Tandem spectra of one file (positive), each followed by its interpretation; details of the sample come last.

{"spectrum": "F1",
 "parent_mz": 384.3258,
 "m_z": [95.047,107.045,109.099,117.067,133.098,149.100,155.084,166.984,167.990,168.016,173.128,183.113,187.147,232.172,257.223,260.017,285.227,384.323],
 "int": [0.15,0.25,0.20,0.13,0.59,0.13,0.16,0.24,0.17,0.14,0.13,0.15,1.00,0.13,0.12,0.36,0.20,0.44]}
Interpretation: Best ion formula, uncertain: C26H42NO+. Much of the strong signal is not assigned to this ion. It comes off at 7.6 min.

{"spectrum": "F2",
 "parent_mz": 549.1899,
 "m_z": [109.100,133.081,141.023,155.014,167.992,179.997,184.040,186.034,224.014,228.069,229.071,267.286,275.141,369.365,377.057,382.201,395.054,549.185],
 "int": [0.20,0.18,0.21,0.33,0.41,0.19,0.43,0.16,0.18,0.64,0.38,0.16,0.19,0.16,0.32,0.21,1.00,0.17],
 "ion": ["C8H13+","","","","","","C11H6NO2+","","","C10H14NO3S+","C11H17OS2+","","","","","C20H32NO4S+","C17H19N2O3S3+","precursor"]}
Interpretation: C27H37N2O4S3+; most likely C27H36N2O4S3 as [M+H]+. No structure assigned. This scan alone may not settle the call. It comes off at 7.6 min.

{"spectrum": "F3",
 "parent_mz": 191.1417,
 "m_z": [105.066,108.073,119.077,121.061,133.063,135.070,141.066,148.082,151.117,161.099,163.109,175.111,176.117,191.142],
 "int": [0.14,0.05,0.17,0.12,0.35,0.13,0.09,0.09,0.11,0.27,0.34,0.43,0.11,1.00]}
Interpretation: Best ion formula, uncertain: C13H19O+. This scan alone may not settle the call. Much of the strong signal is not assigned to this ion. It comes off at 7.7 min.

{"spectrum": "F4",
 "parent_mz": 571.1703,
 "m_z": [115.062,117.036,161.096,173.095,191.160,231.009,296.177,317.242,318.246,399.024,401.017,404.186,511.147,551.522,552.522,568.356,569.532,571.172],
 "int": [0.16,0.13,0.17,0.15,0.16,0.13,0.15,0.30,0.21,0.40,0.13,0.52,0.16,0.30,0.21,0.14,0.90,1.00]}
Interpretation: Best ion formula, uncertain: C27H36N2NaO4S3+. Another ion of the same compound would help confirm this. It comes off at 7.7 min.

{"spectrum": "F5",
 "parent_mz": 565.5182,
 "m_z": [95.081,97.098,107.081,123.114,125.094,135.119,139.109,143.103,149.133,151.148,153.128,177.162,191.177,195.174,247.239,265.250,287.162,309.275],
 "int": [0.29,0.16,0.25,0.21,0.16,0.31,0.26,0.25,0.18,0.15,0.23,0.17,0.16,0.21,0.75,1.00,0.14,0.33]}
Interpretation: Ion formula C36H69O4+; adduct and structure open. Much of the strong signal is not assigned to this ion. It comes off at 7.8 min.

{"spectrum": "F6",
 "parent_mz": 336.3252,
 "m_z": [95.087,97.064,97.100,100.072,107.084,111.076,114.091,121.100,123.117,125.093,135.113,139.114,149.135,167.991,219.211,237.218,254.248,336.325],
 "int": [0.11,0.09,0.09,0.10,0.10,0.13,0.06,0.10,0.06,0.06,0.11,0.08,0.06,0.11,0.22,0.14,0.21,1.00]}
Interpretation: Best ion formula, uncertain: C22H42NO+. This scan alone may not settle the call. It comes off at 7.9 min.

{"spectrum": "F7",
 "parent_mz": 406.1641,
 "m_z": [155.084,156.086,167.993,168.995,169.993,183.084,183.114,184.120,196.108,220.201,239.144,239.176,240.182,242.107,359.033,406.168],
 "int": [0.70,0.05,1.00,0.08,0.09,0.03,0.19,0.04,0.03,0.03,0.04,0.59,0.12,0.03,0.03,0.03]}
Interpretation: Candidate ion formulas, none certain: C16H28N3O7S+, score 0.09. It comes off at 7.9 min.

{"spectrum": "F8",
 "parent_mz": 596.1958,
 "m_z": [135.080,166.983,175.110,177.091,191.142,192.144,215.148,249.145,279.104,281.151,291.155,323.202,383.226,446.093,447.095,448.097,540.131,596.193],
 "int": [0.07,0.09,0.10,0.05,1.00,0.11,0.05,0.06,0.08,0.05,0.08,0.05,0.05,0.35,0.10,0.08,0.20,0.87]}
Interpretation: Mass differences fit C4H8 to 540.131. It comes off at 7.9 min.

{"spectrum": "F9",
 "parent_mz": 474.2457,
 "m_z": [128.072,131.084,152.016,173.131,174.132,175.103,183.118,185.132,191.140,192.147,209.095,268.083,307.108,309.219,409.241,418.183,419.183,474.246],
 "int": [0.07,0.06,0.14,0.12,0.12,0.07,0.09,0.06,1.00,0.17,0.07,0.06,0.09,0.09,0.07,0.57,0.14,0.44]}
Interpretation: Mass differences fit C4H8 to 418.183. Fragments with one fitting formula: 128.072 C6H10NO2+. It comes off at 8.0 min.

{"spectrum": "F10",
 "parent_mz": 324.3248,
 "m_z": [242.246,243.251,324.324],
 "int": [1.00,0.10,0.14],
 "ion": ["C15H32NO+ (C6H10 lost)","","precursor"]}
Interpretation: C21H42NO+; most likely C21H41NO as [M+H]+. No structure assigned. This scan alone may not settle the call. It comes off at 8.0 min.

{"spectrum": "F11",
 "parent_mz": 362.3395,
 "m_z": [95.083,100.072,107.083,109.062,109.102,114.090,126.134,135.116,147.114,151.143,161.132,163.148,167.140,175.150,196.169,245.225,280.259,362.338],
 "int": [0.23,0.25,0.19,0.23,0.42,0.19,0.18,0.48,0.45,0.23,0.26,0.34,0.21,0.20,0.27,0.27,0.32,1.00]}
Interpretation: Ion formula C24H44NO+; adduct and structure open. This scan alone may not settle the call. Much of the strong signal is not assigned to this ion. It comes off at 8.0 min.

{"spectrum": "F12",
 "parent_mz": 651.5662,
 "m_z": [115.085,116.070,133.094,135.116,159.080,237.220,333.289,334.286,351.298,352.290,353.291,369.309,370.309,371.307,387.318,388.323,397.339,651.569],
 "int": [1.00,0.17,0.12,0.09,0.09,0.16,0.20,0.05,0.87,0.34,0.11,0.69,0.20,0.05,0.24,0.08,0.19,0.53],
 "ion": ["","C5H10NO2+","","C10H15+","C11H11O+","C16H29O+","C21H37N2O+","","C21H39N2O2+","","","C21H41N2O3+","","","C21H43N2O4+","","C23H45N2O3+","precursor"]}
Interpretation: C39H75N2O5+; most likely C39H74N2O5 as [M+H]+. No structure assigned. Likely class: Carboxylic acids and derivatives. It comes off at 8.0 min.
Ranked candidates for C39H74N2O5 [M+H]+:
- CCCCCCCCC=CCCCCCCCC(=O)OC(CCCCCCCCCCCCC)CC(=O)NC(CCCN)C(=O)O (in silico), p=0.09
- CCCCCCCCC=CCCCCCCCC(=O)OC(CCCCCCCC)CCCCCCC(=O)NC(CCCN)C(=O)O, p=0.07
- something else, p=0.84

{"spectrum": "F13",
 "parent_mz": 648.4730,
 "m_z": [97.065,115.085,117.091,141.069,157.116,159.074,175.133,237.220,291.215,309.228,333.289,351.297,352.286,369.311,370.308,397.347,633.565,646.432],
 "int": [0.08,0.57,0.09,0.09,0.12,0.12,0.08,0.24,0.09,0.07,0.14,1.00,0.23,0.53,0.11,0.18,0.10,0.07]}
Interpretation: Unknown. It comes off at 8.1 min.

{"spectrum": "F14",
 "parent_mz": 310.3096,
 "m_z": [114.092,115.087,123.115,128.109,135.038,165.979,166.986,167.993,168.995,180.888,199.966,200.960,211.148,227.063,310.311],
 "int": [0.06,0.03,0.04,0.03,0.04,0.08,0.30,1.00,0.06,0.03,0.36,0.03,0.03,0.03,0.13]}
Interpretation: Best ion formula, uncertain: C20H40NO+. Much of the strong signal is not assigned to this ion. It comes off at 8.1 min.

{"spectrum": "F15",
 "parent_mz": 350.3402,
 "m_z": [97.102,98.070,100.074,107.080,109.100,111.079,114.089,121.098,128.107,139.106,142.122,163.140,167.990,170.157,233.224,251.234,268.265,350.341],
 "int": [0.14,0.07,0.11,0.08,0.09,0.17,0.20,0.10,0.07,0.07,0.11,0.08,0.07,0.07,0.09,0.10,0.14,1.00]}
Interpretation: Fragments with one fitting formula: 107.080 C3H11N2O2+, 97.102 C7H13+. It comes off at 8.2 min.

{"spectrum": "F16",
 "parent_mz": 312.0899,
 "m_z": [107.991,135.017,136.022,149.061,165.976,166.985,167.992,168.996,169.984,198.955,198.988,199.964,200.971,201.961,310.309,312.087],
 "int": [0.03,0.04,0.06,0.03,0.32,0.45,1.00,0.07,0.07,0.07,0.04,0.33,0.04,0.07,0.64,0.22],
 "ion": ["","","C7H6NS+","","C7H4NS2+","","C7H6NS2+","","","","","C7H6NS3+","","","","precursor"]}
Interpretation: C15H22NS3+; most likely C15H21NS3 as [M+H]+. No structure assigned. Likely class: Benzothiazoles. It comes off at 8.2 min.
Ranked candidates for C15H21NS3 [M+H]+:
- 2-(octyldisulfanyl)-1,3-benzothiazole, CCCCCCCCSSc1nc2ccccc2s1, p=0.44
- 2-(2-ethylhexyldisulfanyl)-1,3-benzothiazole, CCCCC(CC)CSSc1nc2ccccc2s1, p=0.07
- something else, p=0.49

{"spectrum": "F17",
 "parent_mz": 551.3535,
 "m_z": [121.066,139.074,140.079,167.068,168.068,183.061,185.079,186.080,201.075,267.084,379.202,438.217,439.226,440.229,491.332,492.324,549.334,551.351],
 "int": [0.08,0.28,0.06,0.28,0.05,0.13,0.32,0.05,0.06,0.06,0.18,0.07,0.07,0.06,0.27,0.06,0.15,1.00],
 "ion": ["C8H9O+","","","C7H12NaO3+","","C7H12NaO4+","","","C9H13O5+","","","","C21H36NaO8+","","C27H48NaO6+ (C2H4O2 lost)","","","precursor"]}
Interpretation: C29H52NaO8+; most likely C29H52O8 as [M+Na]+. No structure assigned. It comes off at 8.2 min.

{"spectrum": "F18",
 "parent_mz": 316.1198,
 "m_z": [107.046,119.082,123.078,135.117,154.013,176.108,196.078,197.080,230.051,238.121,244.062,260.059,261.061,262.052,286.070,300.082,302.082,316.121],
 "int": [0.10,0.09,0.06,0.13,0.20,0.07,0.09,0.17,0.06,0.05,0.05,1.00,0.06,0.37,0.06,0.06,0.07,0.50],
 "ion": ["","","","C10H15+","","C11H14NO+","","","","C16H16NO+ (CH3ClN2 lost)","C13H11ClN3+ (C4H8O lost)","C13H11ClN3O+ (C4H8 lost)","","","","","","precursor"]}
Interpretation: [M+H]+ of C17H18ClN3O; best candidate, uncertain: Bumetrizole, Cc1cc(-n2nc3ccc(Cl)cc3n2)c(O)c(C(C)(C)C)c1. Likely class: Azoles. This scan alone may not settle the call. It comes off at 8.2 min.
Ranked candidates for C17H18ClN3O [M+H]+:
- Bumetrizole, Cc1cc(-n2nc3ccc(Cl)cc3n2)c(O)c(C(C)(C)C)c1, p=0.57
- something else, p=0.43

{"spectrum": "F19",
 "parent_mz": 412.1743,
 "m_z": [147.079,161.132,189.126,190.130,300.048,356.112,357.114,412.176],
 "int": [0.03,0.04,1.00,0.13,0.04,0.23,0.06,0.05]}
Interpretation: Reads as metal adduct ion. It comes off at 8.2 min.

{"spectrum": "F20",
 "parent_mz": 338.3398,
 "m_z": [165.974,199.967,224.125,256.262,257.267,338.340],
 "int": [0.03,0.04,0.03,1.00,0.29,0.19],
 "ion": ["","","","C16H34NO+ (C6H10 lost)","","precursor"]}
Interpretation: [M+H]+ of C22H43NO; a weak lead is N-cyclohexylhexadecanamide, CCCCCCCCCCCCCCCC(=O)NC1CCCCC1 or something close to it. This scan alone may not settle the call. It comes off at 8.3 min.
Ranked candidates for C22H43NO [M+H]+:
- N-cyclohexylhexadecanamide, CCCCCCCCCCCCCCCC(=O)NC1CCCCC1, p=0.67
- something else, p=0.33

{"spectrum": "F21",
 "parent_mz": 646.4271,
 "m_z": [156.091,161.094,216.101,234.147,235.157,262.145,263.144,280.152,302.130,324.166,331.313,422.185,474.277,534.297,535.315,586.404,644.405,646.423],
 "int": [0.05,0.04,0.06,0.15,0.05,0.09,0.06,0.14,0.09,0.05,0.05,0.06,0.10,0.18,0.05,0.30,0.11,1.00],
 "ion": ["","C9H14NaO+","C13H14NO2+","","","C15H20NO3+","C19H19O+","","","C13H26NO8+","","","","","","C33H57NNaO6+ (C2H4O2 lost)","","precursor"]}
Interpretation: Best ion formula, uncertain: C35H61NNaO8+. This scan alone may not settle the call. It comes off at 8.3 min.

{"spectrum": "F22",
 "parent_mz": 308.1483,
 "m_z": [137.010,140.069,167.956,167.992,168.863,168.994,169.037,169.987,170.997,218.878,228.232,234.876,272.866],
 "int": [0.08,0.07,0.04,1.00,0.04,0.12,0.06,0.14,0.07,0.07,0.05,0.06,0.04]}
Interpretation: Candidate ion formulas, none certain: C16H22NO5+, score 0.56. It comes off at 8.4 min.

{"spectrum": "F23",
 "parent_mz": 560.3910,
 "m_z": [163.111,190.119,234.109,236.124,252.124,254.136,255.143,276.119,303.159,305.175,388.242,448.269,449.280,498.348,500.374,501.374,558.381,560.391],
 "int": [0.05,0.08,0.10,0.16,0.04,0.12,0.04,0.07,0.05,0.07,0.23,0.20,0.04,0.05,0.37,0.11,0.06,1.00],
 "ion": ["C11H15O+","C10H17NNaO+","C11H17NNaO3+","C11H19NNaO3+","C13H18NO4+","","","C13H19NNaO4+","C18H23O4+","C18H25O4+","C21H35NNaO4+","C23H39NNaO6+","","","","","","precursor"]}
Interpretation: C31H55NNaO6+; most likely C31H55NO6 as [M+Na]+. No structure assigned. It comes off at 8.4 min.

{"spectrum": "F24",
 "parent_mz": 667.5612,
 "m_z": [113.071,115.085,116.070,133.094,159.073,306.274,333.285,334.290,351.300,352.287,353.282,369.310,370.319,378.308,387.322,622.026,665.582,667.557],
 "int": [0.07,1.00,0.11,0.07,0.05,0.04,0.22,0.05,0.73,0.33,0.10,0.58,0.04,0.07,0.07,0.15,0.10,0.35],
 "ion": ["C5H9N2O+","","C5H10NO2+","","","","","","C21H39N2O2+","","C25H37O+","C21H41N2O3+","","","C21H43N2O4+","","","precursor"]}
Interpretation: C39H75N2O6+; most likely C39H74N2O6 as [M+H]+. No structure assigned. Likely class: Carboxylic acids and derivatives. It comes off at 8.4 min.

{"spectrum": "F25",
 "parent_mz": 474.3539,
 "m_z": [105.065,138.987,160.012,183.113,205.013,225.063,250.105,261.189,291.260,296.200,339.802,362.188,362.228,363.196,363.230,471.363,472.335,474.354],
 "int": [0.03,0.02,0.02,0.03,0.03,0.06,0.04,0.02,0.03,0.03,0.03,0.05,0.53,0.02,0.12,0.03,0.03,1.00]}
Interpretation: Best ion formula, uncertain: C29H48NO4+. This scan alone may not settle the call. It comes off at 8.4 min.

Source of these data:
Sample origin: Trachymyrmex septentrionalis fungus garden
Mass spectrometer: maXis
Material: fungus garden
Method: C18 UHPLC, maXis Q-TOF ESI
Extract: DCM:MeOH 2:1
Title: 20180213 NSF FGA metadata MassIVE
Tags: Fungus-growing Ants, Trachymyrmex septentrionalis
